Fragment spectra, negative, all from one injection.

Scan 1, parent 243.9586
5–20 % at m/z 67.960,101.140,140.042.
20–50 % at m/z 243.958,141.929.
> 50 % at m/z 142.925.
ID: Likely inorganic or metal-containing ion. (p = 0.65). RT 8.8 min. Collision energy 40.

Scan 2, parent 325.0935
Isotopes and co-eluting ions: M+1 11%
20–50 % at m/z 302.298,113.025 [C5H5O3-],149.152,104.102,200.932.
> 50 % at m/z 149.061 [C9H9O2-].
ID: Ion formula probably C15H17O8-. (p = 0.63). RT 9.0 min. Collision energy 40.

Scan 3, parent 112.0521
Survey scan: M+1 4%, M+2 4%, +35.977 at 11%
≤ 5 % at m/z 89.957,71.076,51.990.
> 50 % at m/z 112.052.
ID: The ion is C4H6N3O-. RT 9.3 min. Collision energy 40.

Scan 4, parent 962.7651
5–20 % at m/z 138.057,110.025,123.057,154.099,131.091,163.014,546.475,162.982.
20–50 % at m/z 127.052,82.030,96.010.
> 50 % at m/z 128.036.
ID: No annotation. The spectrum may be mixed. RT 9.6 min. Collision energy 40.

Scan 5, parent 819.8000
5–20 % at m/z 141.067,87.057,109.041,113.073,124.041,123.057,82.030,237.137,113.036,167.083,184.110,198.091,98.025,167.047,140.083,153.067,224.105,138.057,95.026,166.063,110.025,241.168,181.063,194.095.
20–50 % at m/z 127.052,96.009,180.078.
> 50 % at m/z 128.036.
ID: No confident match or formula. The spectrum may be mixed. RT 9.7 min. Collision energy 40.

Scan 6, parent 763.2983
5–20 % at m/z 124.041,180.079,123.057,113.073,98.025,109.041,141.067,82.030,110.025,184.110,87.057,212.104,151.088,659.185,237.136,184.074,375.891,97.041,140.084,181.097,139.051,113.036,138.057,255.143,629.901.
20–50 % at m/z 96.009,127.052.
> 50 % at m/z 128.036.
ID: No confident match or formula. The spectrum may be mixed. RT 9.7 min. Collision energy 40.

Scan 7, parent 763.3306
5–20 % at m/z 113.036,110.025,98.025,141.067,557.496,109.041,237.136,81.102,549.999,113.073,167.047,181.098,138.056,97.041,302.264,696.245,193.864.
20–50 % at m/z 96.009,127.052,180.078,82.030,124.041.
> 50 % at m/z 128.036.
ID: Unassigned. The spectrum may be mixed. RT 9.7 min. Collision energy 40.

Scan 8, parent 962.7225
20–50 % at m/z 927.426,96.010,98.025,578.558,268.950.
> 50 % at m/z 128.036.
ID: No annotation. The spectrum may be mixed. RT 9.7 min. Collision energy 40.

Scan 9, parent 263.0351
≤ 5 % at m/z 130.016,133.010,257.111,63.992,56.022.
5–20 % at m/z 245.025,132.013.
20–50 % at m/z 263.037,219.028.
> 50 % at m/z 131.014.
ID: The ion at 131.014 would be the monomer if this is a proton-bound dimer. Neutral losses: H2O to 245.025. Candidate ion formulas, none certain: C8H11N2O6S-, score 0.72. If right, neutral C8H12N2O6S, [M-H]-. Assuming C8H11N2O6S-: peaks explained: 245.025 C8H9N2O5S-, 132.013 C4H6NO2S-. RT 10.1 min. Collision energy 40.

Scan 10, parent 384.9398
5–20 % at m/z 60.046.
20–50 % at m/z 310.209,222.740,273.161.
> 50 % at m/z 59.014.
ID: No confident match or formula. RT 10.9 min. Collision energy 40.

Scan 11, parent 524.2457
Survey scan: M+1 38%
> 50 % at m/z 306.076 [C15H14O7-•],419.408,86.056,143.047 [C5H7N2O3-].
ID: Ion formula probably C25H38N3O7S-. (p = 0.53). RT 11.9 min. Collision energy 40.
Structure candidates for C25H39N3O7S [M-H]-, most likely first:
0.40 CC(C)(C)c1cc(CSCC(NC(=O)CCC(N)C(=O)O)C(=O)NCC(=O)O)cc(C(C)(C)C)c1O
0.60 something else

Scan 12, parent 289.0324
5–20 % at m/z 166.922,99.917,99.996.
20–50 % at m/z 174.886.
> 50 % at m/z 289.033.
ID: Likely inorganic or metal-containing ion. (p = 0.65). RT 12.0 min. Collision energy 40.

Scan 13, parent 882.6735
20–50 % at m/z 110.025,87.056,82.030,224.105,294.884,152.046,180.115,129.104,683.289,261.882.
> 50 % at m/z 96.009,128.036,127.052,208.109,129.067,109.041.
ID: No confident match or formula. The spectrum may be mixed. RT 12.2 min. Collision energy 40.

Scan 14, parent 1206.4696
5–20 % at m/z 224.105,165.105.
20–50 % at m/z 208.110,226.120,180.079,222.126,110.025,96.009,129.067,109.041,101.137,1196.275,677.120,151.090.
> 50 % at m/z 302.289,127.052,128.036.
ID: Unassigned. The spectrum may be mixed. RT 12.2 min. Collision energy 40.

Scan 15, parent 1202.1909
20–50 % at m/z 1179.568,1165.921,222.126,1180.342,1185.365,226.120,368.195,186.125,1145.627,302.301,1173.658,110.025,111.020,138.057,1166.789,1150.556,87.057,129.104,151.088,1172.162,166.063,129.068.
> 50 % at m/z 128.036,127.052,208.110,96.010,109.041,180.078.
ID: Not annotated. The spectrum may be mixed. RT 12.2 min. Collision energy 40.

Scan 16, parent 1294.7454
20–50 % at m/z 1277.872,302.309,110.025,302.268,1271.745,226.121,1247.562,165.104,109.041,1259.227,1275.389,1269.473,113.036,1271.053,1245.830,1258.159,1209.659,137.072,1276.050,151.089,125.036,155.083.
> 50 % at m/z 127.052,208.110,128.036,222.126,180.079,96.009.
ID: Unassigned. The spectrum may be mixed. RT 12.3 min. Collision energy 40.

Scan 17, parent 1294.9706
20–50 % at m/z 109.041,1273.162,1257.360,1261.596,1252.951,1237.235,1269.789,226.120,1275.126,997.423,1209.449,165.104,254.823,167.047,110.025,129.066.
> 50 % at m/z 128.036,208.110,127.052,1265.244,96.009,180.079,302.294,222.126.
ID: No annotation. The spectrum may be mixed. RT 12.3 min. Collision energy 40.

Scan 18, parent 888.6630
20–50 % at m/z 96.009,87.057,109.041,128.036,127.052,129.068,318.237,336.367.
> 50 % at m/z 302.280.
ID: Unassigned. The spectrum may be mixed. RT 12.3 min. Collision energy 40.

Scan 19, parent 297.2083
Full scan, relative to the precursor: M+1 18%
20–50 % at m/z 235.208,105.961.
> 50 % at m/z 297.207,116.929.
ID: Ion formula probably C17H29O4-. RT 12.4 min. Collision energy 40.

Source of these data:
Sample origin: Mus musculus
MS platform: Thermo Q Exactive HF hybrid Orbitrap
This injection: genotype: Shank3b knockout; material: anterior cingulate cortex; treatment: KO; sample source: Anterior Cingulate Cortex; chromatography: Reversed phase; Thermo Hypersil GOLD aQ (100 x 2.1mm,1.9um)
Data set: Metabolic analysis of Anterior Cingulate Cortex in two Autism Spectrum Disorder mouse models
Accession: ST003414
